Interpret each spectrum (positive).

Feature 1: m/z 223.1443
55.055 20 C4H7+
59.050 4 C3H7O+
83.050 4 C5H7O+
84.081 8 C5H10N+
90.055 4 C3H8NO2+
101.060 48 C5H9O2+
111.910 4
123.092 73 C7H11N2+
137.901 3
167.795 3
205.098 5
223.144 100 C12H19N2O2+ (precursor)
Interpretation: Tentative composition C12H19N2O2+. tR 32 s.

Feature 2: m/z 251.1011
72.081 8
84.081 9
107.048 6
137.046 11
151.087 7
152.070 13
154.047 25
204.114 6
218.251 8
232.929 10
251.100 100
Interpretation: Small ions: 152.070 C8H10NO2+, 151.087 C8H11N2O+, 84.081 C5H10N+, 72.081 C4H10N+. tR 32 s.

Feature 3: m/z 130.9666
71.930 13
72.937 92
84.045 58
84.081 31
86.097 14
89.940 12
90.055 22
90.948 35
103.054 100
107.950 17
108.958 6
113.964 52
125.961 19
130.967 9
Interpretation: Reads as iron adduct ion (FeC2H5NO2+). tR 33 s.

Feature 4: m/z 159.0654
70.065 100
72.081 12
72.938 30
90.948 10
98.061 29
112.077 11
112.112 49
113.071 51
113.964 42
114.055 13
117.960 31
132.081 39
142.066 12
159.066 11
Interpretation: Small ions: 114.055 C5H8NO2+, 113.071 C5H9N2O+, 98.061 C5H8NO+. tR 33 s.

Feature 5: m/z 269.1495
55.055 8 C4H7+
69.045 17 C3H5N2+
70.065 2 C4H8N+
72.081 2 C4H10N+
101.060 16 C5H9O2+
110.071 7
127.050 2 C5H7N2O2+
133.069 2
156.076 4
169.097 21 C8H13N2O2+
179.154 2 C11H19N2+
204.032 3
215.834 2
269.149 100 C13H21N2O4+ (precursor)
Interpretation: Tentative composition C13H21N2O4+. Another ion of the same compound would help confirm this. tR 33 s.

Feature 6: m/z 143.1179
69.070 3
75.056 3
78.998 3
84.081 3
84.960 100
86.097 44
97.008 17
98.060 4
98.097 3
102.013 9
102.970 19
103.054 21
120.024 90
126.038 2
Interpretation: Ion C7H15N2O+, likely [M+H]+ of C7H14N2O; structure open. Much of the strong signal is not assigned to this ion. tR 35 s.

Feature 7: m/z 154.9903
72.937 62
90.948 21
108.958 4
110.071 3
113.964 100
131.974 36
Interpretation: Likely inorganic or metal-containing ion. tR 37 s.

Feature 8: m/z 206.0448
56.050 4
63.913 6
107.049 13 C7H7O+
108.044 29 C6H6NO+
160.039 7 C9H6NO2+
172.972 6
206.045 100 C10H8NO4+ (precursor)
Interpretation: Ion formula C10H8NO4+; adduct and structure open. This scan alone may not settle the call. tR 37 s.

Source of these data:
Organism: Rattus norvegicus
Mass spectrometer: Q Exactive
Material: cecum
Extract: 50% MeOH
Method: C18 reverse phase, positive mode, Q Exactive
Setting: site MI
Study: CMI - SEED - Cecum Metabolomics
Keywords: rat, cecum, SEED, CMI
